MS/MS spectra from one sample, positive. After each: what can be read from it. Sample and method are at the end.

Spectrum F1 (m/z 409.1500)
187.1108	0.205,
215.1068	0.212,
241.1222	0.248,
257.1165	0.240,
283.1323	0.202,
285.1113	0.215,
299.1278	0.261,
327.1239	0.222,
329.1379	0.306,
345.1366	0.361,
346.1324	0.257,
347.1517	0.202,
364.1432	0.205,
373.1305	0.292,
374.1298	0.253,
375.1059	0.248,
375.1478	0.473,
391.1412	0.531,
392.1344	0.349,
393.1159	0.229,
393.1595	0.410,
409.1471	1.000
[M+H]+ of C20H24O9; best candidate, uncertain: Eurycomanone, C=C1C(O)C2(O)OCC34C(CC5C(C)=CC(=O)C(O)C5(C)C23)OC(=O)C(O)C14O. A better scan would help confirm this. RT = 235 s.
Ranked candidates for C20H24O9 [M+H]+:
  Eurycomanone, C=C1C(O)C2(O)OCC34C(CC5C(C)=CC(=O)C(O)C5(C)C23)OC(=O)C(O)C14O (52%)
  something else (48%)
Fragment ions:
  187.1108: C13H15O+
  215.1068: C14H15O2+
  241.1222: C16H17O2+
  257.1165: C16H17O3+
  283.1323: C18H19O3+
  285.1113: C17H17O4+
  299.1278: C18H19O4+
  327.1239: C19H19O5+ (loss of CH6O4)
  329.1379: C19H21O5+ (loss of CH4O4)
  373.1305: C20H21O7+ (loss of 2 H2O)
  375.1059: C19H19O8+ (loss of CH6O)
  391.1412: C20H23O8+ (loss of H2O)
  393.1159: C19H21O9+ (loss of CH4)
  409.1471: C20H25O9+ (precursor)

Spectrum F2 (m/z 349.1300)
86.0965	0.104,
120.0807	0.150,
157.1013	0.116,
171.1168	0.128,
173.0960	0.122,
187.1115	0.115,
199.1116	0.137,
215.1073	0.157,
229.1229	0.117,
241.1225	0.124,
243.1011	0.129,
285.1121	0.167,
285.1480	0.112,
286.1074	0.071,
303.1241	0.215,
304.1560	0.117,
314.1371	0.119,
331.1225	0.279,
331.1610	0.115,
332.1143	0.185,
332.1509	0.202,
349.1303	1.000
Mass differences fit CH2O2 to 303.1241. Fragments with one fitting formula: 171.1168 C13H15+, 157.1013 C12H13+, 120.0807 C8H10N+, 86.0965 C5H12N+. RT = 235 s

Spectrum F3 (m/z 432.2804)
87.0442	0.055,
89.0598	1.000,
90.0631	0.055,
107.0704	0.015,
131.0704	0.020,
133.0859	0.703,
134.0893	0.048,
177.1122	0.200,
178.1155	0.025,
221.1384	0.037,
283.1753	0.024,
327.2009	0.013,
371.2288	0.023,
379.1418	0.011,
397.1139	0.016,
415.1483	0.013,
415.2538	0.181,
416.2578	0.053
Likely Nonaethylene glycol, OCCOCCOCCOCCOCCOCCOCCOCCOCCO (C18H38O10, [M+NH4]+). Class: Organooxygen compounds. RT = 232 s.
Ranked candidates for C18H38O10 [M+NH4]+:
  Nonaethylene glycol, OCCOCCOCCOCCOCCOCCOCCOCCOCCO (88%)
  something else (12%)
Fragment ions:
  87.0442: C4H7O2+
  89.0598: C4H9O2+ (*CCOCCO)
  133.0859: C6H13O3+ (*CCOCCOCCO)
  177.1122: C8H17O4+ (*CCOCCOCCOCCO)
  415.2538: C18H39O10+ (loss of NH3)

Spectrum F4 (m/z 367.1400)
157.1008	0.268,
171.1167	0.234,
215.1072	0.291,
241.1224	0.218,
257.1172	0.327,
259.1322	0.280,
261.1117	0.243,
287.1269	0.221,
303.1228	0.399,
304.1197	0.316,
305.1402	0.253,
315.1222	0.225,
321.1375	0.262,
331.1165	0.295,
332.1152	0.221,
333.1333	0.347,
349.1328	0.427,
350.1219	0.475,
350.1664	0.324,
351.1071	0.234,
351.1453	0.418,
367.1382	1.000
Likely metal adduct ion. RT = 232 s

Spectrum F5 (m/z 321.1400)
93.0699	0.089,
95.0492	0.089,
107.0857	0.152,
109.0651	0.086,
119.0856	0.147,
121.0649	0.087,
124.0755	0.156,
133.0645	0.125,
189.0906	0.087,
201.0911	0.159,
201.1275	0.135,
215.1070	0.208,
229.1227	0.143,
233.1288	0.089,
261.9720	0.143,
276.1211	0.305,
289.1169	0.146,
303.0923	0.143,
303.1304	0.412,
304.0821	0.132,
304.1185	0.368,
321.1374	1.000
Mass differences fit H2O to 303.1304. Fragments with one fitting formula: 119.0856 C9H11+, 107.0857 C8H11+, 93.0699 C7H9+. RT = 231 s

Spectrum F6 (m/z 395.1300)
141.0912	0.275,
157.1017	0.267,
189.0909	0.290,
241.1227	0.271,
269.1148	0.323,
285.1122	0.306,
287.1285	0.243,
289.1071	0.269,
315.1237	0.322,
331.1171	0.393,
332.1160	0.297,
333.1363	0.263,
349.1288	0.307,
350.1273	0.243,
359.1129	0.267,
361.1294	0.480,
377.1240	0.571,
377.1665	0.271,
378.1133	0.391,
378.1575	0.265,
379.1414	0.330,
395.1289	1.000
Likely metal adduct ion. RT = 230 s

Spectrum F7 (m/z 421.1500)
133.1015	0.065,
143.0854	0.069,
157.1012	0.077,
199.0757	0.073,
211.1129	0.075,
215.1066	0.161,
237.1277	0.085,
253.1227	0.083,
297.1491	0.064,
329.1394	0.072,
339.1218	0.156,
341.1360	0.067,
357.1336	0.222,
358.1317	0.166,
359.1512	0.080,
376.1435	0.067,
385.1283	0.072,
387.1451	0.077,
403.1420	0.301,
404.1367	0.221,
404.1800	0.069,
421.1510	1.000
Mass differences fit H2O to 403.1420, 2 H2O to 385.1283, CH2O2 + H2O to 357.1336. Fragments with one fitting formula: 157.1012 C12H13+, 143.0854 C11H11+, 133.1015 C10H13+. RT = 235 s

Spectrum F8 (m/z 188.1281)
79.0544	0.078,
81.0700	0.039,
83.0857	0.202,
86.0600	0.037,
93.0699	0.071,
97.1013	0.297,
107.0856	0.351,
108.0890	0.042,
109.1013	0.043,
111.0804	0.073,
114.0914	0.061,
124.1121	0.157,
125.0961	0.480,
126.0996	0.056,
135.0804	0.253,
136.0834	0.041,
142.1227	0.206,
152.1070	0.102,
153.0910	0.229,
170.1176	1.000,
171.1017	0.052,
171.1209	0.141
[M+H]+ of C9H17NO3; best candidate, uncertain: 9-amino-9-oxononanoic acid, NC(=O)CCCCCCCC(=O)O. Class: Fatty Acyls. RT = 234 s.
Ranked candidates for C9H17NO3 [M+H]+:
  9-amino-9-oxononanoic acid, NC(=O)CCCCCCCC(=O)O (52%)
  8-amino-7-oxononanoic acid, CC(N)C(=O)CCCCCC(=O)O (7%)
  8-amino-2-methyl-8-oxooctanoic acid, CC(CCCCCC(N)=O)C(=O)O (5%)
  something else (36%)
Fragment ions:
  79.0544: C6H7+
  83.0857: C6H11+
  93.0699: C7H9+ (loss of C2H9NO3)
  97.1013: C7H13+ (loss of C2H5NO3)
  107.0856: C8H11+ (loss of CH7NO3)
  109.1013: C8H13+ (loss of CH5NO3)
  111.0804: C7H11O+ (loss of C2H7NO2)
  114.0914: C6H12NO+ (loss of C3H6O2)
  124.1121: C8H14N+ (loss of CH2O2 + H2O)
  125.0961: C8H13O+ (loss of CH5NO2)
  135.0804: C9H11O+ (loss of 2 H2O + NH3)
  142.1227: C8H16NO+ (loss of CH2O2)
  152.1070: C9H14NO+ (loss of 2 H2O)
  153.0910: C9H13O2+ (loss of H2O + NH3)
  170.1176: C9H16NO2+ (loss of H2O)
  171.1017: C9H15O3+ (loss of NH3)

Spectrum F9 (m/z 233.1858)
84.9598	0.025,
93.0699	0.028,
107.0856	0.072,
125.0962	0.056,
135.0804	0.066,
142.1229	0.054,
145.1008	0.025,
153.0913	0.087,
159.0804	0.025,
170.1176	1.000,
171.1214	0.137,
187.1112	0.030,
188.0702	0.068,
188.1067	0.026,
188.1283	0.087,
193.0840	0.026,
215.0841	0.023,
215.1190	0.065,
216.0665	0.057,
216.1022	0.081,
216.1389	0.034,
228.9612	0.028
C11H25N2O3+; most likely C11H21NO3 as [M+NH4]+. No structure assigned. RT = 230 s.
Ranked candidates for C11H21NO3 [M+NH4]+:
  ethyl 9-amino-9-oxononanoate, CCOC(=O)CCCCCCCC(N)=O (41%)
  CN(C)C(=O)CCCCCCCC(=O)O (in silico) (3%)
  something else (56%)
Fragment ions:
  107.0856: C8H11+
  125.0962: C8H13O+
  142.1229: C8H16NO+ (loss of C3H9NO2)
  170.1176: C9H16NO2+ (loss of C2H9NO)
  188.1283: C9H18NO3+ (loss of C2H7N)

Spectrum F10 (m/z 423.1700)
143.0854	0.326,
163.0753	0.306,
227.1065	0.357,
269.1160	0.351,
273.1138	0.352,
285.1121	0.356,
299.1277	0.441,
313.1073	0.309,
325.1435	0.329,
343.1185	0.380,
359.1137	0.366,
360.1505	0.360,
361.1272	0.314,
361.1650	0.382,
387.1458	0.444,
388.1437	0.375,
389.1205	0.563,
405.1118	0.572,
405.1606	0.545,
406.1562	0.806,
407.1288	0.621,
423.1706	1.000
Mass differences fit H2O to 405.1606. Fragments with one fitting formula: 143.0854 C11H11+. RT = 240 s

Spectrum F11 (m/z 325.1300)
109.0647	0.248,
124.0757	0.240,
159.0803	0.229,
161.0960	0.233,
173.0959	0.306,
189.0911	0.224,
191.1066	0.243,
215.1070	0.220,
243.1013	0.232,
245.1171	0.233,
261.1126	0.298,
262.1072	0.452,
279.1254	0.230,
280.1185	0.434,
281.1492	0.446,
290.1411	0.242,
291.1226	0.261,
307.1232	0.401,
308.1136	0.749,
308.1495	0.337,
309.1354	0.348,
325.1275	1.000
Probably not a sample metabolite as such: calcium adduct ion, CaC13H23N3O4+. RT = 231 s

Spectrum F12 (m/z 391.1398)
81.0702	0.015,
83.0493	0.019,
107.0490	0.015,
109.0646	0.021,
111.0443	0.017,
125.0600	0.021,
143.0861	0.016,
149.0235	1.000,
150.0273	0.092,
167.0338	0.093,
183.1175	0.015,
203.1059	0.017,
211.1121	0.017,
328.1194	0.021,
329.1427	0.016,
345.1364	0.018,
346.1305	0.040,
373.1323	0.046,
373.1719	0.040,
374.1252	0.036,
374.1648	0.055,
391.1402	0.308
Candidate ion formulas, none certain: C21H19N4O4+ 0.31. RT = 231 s

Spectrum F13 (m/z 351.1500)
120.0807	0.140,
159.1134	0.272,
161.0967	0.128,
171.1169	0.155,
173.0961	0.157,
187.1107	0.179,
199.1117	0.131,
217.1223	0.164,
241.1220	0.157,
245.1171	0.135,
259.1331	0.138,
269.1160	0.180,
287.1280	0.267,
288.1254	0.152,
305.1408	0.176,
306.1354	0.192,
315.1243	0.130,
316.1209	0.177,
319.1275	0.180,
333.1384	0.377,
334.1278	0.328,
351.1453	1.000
Mass differences fit H2O to 333.1384. Fragments with one fitting formula: 171.1169 C13H15+, 120.0807 C8H10N+. RT = 234 s

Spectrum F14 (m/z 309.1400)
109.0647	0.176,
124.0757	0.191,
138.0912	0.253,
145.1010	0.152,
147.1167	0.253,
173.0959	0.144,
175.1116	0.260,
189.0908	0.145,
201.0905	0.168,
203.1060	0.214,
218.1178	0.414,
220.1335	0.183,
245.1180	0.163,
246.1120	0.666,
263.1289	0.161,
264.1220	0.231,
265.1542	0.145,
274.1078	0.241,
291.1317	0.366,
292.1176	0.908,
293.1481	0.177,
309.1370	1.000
Probably not a sample metabolite as such: calcium adduct ion, CaC10H27N3O3S+. RT = 233 s

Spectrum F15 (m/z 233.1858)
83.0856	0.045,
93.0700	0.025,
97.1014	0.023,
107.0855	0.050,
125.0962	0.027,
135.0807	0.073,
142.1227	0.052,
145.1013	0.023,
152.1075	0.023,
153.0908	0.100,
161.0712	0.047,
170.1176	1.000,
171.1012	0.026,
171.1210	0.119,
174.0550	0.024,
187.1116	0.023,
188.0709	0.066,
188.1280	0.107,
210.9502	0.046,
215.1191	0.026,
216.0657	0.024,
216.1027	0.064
C11H25N2O3+; most likely C11H21NO3 as [M+NH4]+. No structure assigned. RT = 236 s.
Ranked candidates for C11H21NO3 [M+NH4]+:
  ethyl 9-amino-9-oxononanoate, CCOC(=O)CCCCCCCC(N)=O (41%)
  CN(C)C(=O)CCCCCCCC(=O)O (in silico) (3%)
  something else (56%)
Fragment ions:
  83.0856: C6H11+
  107.0855: C8H11+
  142.1227: C8H16NO+ (loss of C3H9NO2)
  170.1176: C9H16NO2+ (loss of C2H9NO)
  188.1280: C9H18NO3+ (loss of C2H7N)

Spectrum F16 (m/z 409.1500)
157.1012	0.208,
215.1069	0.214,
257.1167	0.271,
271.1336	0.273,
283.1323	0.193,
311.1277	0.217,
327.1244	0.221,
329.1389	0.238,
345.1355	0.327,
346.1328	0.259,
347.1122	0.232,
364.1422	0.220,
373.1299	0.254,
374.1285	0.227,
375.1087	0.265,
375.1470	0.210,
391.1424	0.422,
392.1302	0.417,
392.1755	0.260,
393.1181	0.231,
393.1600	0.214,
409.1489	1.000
Ion formula C20H25O9+; adduct and structure open. A better scan would help confirm this. RT = 229 s.
Fragment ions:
  157.1012: C12H13+
  215.1069: C14H15O2+
  257.1167: C16H17O3+
  271.1336: C17H19O3+
  283.1323: C18H19O3+
  311.1277: C19H19O4+ (loss of CH6O5)
  327.1244: C19H19O5+ (loss of CH6O4)
  329.1389: C19H21O5+ (loss of CH4O4)
  345.1355: C19H21O6+ (loss of CH2O2 + H2O)
  347.1122: C18H19O7+ (loss of C2H6O2)
  373.1299: C20H21O7+ (loss of 2 H2O)
  375.1087: C19H19O8+ (loss of CH6O)
  393.1181: C19H21O9+ (loss of CH4)
  409.1489: C20H25O9+ (precursor)

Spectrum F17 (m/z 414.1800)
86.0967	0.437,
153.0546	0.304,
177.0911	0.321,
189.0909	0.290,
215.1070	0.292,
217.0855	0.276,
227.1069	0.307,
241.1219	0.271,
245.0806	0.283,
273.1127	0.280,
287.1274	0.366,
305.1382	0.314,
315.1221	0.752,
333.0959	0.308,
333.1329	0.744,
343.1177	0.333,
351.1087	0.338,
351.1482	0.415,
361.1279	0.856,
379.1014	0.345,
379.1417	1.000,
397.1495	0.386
Likely metal adduct ion. RT = 241 s

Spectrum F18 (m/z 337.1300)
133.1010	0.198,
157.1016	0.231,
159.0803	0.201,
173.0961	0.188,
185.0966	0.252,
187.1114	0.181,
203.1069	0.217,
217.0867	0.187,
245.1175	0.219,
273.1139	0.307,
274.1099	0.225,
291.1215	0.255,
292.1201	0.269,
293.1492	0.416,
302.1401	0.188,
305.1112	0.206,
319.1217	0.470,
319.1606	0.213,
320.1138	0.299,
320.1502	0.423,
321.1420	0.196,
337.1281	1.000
Probably not a sample metabolite as such: calcium adduct ion, CaC14H23N3O4+. RT = 240 s

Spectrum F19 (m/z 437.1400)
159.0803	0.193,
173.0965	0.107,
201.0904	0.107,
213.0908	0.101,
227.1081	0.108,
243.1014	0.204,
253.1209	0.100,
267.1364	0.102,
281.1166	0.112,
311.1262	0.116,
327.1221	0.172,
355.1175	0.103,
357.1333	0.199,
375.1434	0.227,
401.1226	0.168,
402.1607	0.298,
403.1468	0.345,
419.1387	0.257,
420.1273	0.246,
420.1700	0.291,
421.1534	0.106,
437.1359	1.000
Unknown. RT = 236 s

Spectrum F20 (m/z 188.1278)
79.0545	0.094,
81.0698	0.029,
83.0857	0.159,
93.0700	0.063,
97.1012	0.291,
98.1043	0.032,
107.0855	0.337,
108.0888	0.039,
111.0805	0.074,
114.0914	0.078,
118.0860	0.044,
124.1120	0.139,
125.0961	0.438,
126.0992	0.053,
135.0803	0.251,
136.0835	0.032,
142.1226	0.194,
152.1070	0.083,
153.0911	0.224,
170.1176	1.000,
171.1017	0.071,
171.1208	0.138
[M+H]+ of C9H17NO3; best candidate, uncertain: 9-amino-9-oxononanoic acid, NC(=O)CCCCCCCC(=O)O. Class: Fatty Acyls. RT = 240 s.
Ranked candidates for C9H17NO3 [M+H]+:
  9-amino-9-oxononanoic acid, NC(=O)CCCCCCCC(=O)O (52%)
  8-amino-7-oxononanoic acid, CC(N)C(=O)CCCCCC(=O)O (7%)
  8-amino-2-methyl-8-oxooctanoic acid, CC(CCCCCC(N)=O)C(=O)O (5%)
  something else (36%)
Fragment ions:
  79.0545: C6H7+
  83.0857: C6H11+
  93.0700: C7H9+ (loss of C2H9NO3)
  97.1012: C7H13+ (loss of C2H5NO3)
  107.0855: C8H11+ (loss of CH7NO3)
  111.0805: C7H11O+ (loss of C2H7NO2)
  114.0914: C6H12NO+ (loss of C3H6O2)
  118.0860: C5H12NO2+ (loss of C4H6O)
  124.1120: C8H14N+ (loss of CH2O2 + H2O)
  125.0961: C8H13O+ (loss of CH5NO2)
  135.0803: C9H11O+ (loss of 2 H2O + NH3)
  142.1226: C8H16NO+ (loss of CH2O2)
  152.1070: C9H14NO+ (loss of 2 H2O)
  153.0911: C9H13O2+ (loss of H2O + NH3)
  170.1176: C9H16NO2+ (loss of H2O)
  171.1017: C9H15O3+ (loss of NH3)

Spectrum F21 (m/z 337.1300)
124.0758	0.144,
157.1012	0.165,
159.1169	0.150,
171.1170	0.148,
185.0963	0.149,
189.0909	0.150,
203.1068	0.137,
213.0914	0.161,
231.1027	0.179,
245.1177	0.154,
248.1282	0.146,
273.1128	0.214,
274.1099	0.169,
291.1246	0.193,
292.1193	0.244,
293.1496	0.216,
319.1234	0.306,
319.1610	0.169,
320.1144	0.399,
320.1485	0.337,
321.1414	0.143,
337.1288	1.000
Best ion formula, uncertain: C17H21O7+. The call may need more than this one scan. RT = 229 s.
Fragment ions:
  157.1012: C12H13+
  159.1169: C12H15+
  171.1170: C13H15+
  185.0963: C13H13O+
  189.0909: C12H13O2+
  203.1068: C13H15O2+
  213.0914: C14H13O2+
  231.1027: C14H15O3+
  245.1177: C15H17O3+ (loss of C2H4O4)
  273.1128: C16H17O4+ (loss of CH2O2 + H2O)
  291.1246: C16H19O5+ (loss of CH2O2)
  337.1288: C17H21O7+ (precursor)

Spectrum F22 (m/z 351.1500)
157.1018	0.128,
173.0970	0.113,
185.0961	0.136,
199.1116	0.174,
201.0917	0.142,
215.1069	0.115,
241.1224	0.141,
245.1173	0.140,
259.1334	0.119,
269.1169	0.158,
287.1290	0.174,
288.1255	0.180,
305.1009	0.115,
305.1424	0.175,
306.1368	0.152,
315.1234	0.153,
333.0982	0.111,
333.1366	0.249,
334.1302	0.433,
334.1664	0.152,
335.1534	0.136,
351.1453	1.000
Fragments with one fitting formula: 157.1018 C12H13+. RT = 241 s

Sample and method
Source given for the study: environmental samples
Acquired on: Q Exactive
Preparation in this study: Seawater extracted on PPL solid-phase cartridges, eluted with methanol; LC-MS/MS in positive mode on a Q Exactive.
Material: seawater dissolved organic matter
Method: positive mode
Extract: PPL solid-phase extraction
Dataset: Marine DOM Hawaii K-Bay Survey
Tags: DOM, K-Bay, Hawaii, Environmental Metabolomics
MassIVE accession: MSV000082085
